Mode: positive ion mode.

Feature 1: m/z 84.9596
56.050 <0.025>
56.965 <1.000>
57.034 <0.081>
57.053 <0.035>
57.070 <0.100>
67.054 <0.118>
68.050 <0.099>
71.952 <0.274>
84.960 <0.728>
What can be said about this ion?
Mass differences fit CO to 56.965. No confident formula. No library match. RT = 152 s

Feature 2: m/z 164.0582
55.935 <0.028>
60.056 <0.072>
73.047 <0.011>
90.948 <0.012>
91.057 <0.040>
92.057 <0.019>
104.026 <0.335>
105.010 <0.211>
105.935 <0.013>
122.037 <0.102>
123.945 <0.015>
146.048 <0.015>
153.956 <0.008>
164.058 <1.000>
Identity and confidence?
Ranked ion formulas (unconfirmed): C5H11ClN3O+ (score 0.13, explains 55%). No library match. RT = 152 s

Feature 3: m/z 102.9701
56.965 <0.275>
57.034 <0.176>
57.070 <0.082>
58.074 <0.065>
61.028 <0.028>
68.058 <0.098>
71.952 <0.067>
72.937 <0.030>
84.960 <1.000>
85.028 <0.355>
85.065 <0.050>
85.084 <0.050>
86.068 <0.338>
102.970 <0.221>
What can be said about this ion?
Reads as inorganic or metal-containing ion. A better scan would help confirm this. (p = 0.78). RT = 152 s

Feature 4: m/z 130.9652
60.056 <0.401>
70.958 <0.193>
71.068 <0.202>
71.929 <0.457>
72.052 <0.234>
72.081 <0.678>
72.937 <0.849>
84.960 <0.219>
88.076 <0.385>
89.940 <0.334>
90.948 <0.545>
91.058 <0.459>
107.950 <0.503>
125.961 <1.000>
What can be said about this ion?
Mass differences fit CH2O2 to 84.960. No confident formula. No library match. RT = 153 s

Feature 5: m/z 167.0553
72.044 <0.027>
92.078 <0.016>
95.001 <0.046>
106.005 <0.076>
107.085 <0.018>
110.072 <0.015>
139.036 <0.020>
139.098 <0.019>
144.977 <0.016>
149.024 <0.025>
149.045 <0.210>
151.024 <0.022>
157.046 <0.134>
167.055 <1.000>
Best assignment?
Reads as siloxane background ion. (p = 0.95). RT = 153 s

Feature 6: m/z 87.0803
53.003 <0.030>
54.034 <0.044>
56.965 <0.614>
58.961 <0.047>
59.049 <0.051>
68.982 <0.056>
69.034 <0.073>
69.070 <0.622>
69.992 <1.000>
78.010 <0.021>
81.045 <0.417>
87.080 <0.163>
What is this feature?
Likely formula C5H10O ([M+H]+, ion C5H11O+). Some main peaks are unassigned, so the spectrum may be mixed. RT = 154 s

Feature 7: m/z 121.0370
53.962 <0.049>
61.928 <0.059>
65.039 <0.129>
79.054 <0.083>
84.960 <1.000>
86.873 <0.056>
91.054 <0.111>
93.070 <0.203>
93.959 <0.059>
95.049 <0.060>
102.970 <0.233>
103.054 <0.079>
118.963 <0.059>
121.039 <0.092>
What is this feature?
Ion formula C4H6N2NaO+; adduct and structure open. This ion alone may not settle the call. Some main peaks are unassigned, so the spectrum may be mixed. RT = 154 s

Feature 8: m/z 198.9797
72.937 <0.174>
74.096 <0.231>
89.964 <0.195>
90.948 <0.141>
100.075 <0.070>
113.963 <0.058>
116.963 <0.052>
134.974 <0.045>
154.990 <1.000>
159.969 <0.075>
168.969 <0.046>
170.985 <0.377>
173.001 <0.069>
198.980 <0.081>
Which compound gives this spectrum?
Reads as inorganic or metal-containing ion. (p = 0.80). RT = 154 s

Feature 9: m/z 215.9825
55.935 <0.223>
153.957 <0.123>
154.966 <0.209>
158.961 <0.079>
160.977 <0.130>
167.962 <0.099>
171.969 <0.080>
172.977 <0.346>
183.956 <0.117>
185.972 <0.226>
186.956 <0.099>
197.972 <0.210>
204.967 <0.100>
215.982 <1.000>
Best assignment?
Reads as inorganic or metal-containing ion. (p = 0.80). RT = 154 s

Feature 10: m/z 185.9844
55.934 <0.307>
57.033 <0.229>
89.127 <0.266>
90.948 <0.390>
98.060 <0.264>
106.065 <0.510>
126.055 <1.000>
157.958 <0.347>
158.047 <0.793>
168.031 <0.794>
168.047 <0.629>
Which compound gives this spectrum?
No confident formula. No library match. RT = 155 s

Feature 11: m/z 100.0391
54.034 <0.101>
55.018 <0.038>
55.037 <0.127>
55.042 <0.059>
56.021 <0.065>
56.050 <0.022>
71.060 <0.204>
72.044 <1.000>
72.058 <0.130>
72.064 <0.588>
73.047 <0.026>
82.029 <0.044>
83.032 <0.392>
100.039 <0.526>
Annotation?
Likely formula C4H5NO2 ([M+H]+, ion C4H6NO2+). RT = 155 s

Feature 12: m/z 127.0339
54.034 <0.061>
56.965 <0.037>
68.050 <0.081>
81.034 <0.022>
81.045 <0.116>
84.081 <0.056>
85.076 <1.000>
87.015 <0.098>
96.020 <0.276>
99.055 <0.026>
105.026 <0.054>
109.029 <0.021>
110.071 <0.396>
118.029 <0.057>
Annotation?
By mass alone: 81.045 C4H5N2+, 68.050 C4H6N+, 54.034 C3H4N+. No confident formula. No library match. RT = 156 s

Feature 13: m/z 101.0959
54.034 <0.050>
55.055 <0.663> = C4H7+ loss of C2H6O
57.070 <0.075> = C4H9+ loss of C2H4O
59.049 <0.263> = C3H7O+ loss of C3H6
69.034 <0.088>
71.060 <0.238>
72.044 <0.089>
72.064 <0.051>
73.048 <0.207>
73.065 <1.000> = C4H9O+ loss of C2H4
83.049 <0.044>
83.085 <0.881> = C6H11+ loss of H2O
84.033 <0.062>
101.096 <0.226> = C6H13O+ precursor
Identity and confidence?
Likely formula C6H12O ([M+H]+, ion C6H13O+). (p = 0.77). RT = 156 s

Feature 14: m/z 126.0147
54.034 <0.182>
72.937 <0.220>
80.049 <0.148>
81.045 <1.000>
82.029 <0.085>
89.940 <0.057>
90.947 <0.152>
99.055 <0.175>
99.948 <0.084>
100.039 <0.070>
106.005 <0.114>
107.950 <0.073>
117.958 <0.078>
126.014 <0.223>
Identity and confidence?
By mass alone: 54.034 C3H4N+. No confident formula. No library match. RT = 156 s

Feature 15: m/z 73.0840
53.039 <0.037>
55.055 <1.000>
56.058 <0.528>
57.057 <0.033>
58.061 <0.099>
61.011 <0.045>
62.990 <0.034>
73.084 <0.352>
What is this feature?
Ion formula C4H10N+; adduct and structure open. What was isolated is the M+1 isotope of that ion. (p = 0.98). RT = 157 s

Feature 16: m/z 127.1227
68.050 <0.064> = C4H6N+ loss of C3H9N
81.045 <0.034>
82.065 <0.026>
84.081 <0.103> = C5H10N+ loss of C2H5N
85.076 <1.000> = C4H9N2+ loss of C3H6
96.020 <0.059>
110.071 <0.296>
127.123 <0.469> = C7H15N2+ precursor
What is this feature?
[M+H]+ of C7H14N2, probably N,N'-Diisopropylcarbodiimide, CC(C)N=C=NC(C)C. Class: Organonitrogen compounds. (p = 0.72). RT = 157 s.
Chance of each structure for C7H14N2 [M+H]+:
  N,N'-Diisopropylcarbodiimide, CC(C)N=C=NC(C)C (72%)
  not listed (28%)

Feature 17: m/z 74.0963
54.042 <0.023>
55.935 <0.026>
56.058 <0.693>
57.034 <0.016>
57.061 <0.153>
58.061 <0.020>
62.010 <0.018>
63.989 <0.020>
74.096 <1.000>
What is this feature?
Ion formula C4H12N+; adduct and structure open. RT = 157 s

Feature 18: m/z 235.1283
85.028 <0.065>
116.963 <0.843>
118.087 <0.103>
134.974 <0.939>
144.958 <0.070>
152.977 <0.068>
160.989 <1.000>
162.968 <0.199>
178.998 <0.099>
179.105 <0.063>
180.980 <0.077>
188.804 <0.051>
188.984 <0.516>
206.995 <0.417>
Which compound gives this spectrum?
Best ion formula, uncertain: C9H19N2O5+. This ion alone may not settle the call. Some main peaks are unassigned, so the spectrum may be mixed. RT = 159 s

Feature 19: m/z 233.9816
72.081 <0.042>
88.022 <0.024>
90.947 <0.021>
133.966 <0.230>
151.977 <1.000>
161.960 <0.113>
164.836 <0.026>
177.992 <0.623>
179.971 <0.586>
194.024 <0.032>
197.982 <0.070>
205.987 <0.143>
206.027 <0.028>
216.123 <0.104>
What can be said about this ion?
Reads as inorganic or metal-containing ion. (p = 0.80). RT = 161 s

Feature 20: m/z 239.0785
56.013 <0.017>
60.081 <0.024>
71.073 <0.022>
86.096 <0.842> = C5H12N+ loss of C4H4KNO3
98.984 <0.026>
124.999 <0.024>
180.005 <0.275> = C6H7KNO3+ loss of C3H9N
184.073 <0.176> = C7H15KNO2+ loss of C2HNO
239.079 <1.000> = C9H16KN2O3+ precursor
What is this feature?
Best ion formula, uncertain: C9H16KN2O3+. This ion alone may not settle the call. (p = 0.71). RT = 161 s

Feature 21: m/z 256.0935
60.081 <0.036> = C3H10N+ loss of C5H9O6P
69.984 <0.013>
86.096 <0.180> = C5H12N+ loss of C3H7O6P
104.107 <0.289> = C5H14NO+ loss of C3H5O5P
110.071 <0.047>
124.999 <0.017> = C2H6O4P+ loss of C6H13NO2
139.015 <0.054> = C3H8O4P+ loss of C5H11NO2
156.076 <0.027>
164.994 <0.053>
168.145 <0.014>
184.073 <0.114> = C5H15NO4P+ loss of C3H4O2
197.021 <0.155> = C5H10O6P+ loss of C3H9N
198.089 <0.202> = C6H17NO4P+ loss of C2H2O2
256.094 <1.000> = C8H19NO6P+ precursor
What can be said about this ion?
Best ion formula, uncertain: C8H19NO6P+. (p = 0.69). RT = 161 s

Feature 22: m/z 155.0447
68.050 <0.125> = C4H6N+ loss of C2HNO3
70.065 <0.034>
72.937 <0.056>
84.044 <0.241> = C4H6NO+ loss of C2HNO2
90.948 <0.047>
95.061 <0.035>
112.039 <0.231> = C5H6NO2+ loss of HNCO
113.964 <0.113>
127.050 <0.049> = C5H7N2O2+ loss of CO
130.050 <0.035>
131.974 <0.091>
132.020 <0.052>
137.071 <0.102>
155.045 <1.000> = C6H7N2O3+ precursor
Annotation?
Likely formula C6H6N2O3 ([M+H]+, ion C6H7N2O3+). (p = 0.70). RT = 162 s.
Chance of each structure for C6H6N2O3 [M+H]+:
  2-(2,4-dioxo-1H-pyrimidin-5-yl)acetaldehyde, O=CCc1c[nH]c(=O)[nH]c1=O (11%)
  not listed (89%)

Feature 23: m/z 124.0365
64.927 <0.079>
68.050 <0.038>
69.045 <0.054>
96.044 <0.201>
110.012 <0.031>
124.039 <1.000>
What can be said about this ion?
By mass alone: 68.050 C4H6N+. No confident formula. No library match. RT = 162 s

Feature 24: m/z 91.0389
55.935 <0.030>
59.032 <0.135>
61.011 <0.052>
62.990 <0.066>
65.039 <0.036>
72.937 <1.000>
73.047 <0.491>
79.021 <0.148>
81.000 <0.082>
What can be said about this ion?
Ion formula C3H7O3+; adduct and structure open. A better scan would help confirm this. RT = 163 s

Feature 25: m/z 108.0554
71.929 <0.126>
72.937 <0.040>
80.049 <0.024>
81.045 <1.000> = C4H5N2+ loss of HCN
89.940 <0.050>
90.994 <0.023>
99.055 <0.047>
108.055 <0.723> = C5H6N3+ precursor
Best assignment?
Likely formula C5H5N3 ([M+H]+, ion C5H6N3+). (p = 0.89). RT = 163 s.
Chance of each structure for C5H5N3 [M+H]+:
  2-(1H-pyrazol-5-yl)acetonitrile, N#CCc1ccn[nH]1 (7%)
  2-(1H-imidazol-5-yl)acetonitrile, N#CCc1cnc[nH]1 (7%)
  not listed (86%)

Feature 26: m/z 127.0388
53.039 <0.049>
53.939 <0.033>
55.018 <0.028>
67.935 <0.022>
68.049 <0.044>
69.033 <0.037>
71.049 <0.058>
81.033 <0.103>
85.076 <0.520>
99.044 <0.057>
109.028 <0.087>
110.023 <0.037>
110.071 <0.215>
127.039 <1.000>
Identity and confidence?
Ion formula C6H7O3+; adduct and structure open. RT = 163 s

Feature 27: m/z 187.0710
55.935 <0.120>
70.065 <0.239> = C4H8N+ loss of C3H3NO4
88.021 <0.547>
88.968 <0.134>
99.055 <0.392> = C4H7N2O+ loss of C3H4O3
113.071 <0.201> = C5H9N2O+ loss of C2H2O3
114.055 <0.366> = C5H8NO2+ loss of C2H3NO2
127.050 <0.409> = C5H7N2O2+ loss of C2H4O2
128.951 <0.835>
133.008 <0.099>
146.961 <0.696>
159.076 <0.098> = C6H11N2O3+ loss of CO
169.007 <0.155>
169.060 <1.000> = C7H9N2O3+ loss of H2O
What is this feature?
Likely formula C7H10N2O4 ([M+H]+, ion C7H11N2O4+). (p = 0.75). RT = 163 s.
Chance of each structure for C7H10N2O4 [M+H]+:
  aspartyl-alanyl-diketopiperazine, CC1NC(=O)C(CC(=O)O)NC1=O (18%)
  not listed (82%)

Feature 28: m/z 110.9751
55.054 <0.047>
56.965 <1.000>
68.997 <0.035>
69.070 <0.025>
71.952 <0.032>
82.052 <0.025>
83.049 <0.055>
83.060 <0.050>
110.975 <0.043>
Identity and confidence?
Probably not a sample metabolite as such: calcium adduct ion, CaC3H3O2+. (p = 0.67). RT = 164 s

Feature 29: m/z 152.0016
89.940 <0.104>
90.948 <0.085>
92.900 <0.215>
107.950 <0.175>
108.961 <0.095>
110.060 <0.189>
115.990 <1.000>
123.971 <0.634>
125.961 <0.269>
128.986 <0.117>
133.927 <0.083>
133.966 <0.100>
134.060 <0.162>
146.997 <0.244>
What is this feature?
Reads as inorganic or metal-containing ion. (p = 0.80). RT = 165 s

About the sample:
Organism or sample type: Homo sapiens
Run details: material: serum; method: LC-MS/MS positive, data-dependent MS2 setting IE0
Title: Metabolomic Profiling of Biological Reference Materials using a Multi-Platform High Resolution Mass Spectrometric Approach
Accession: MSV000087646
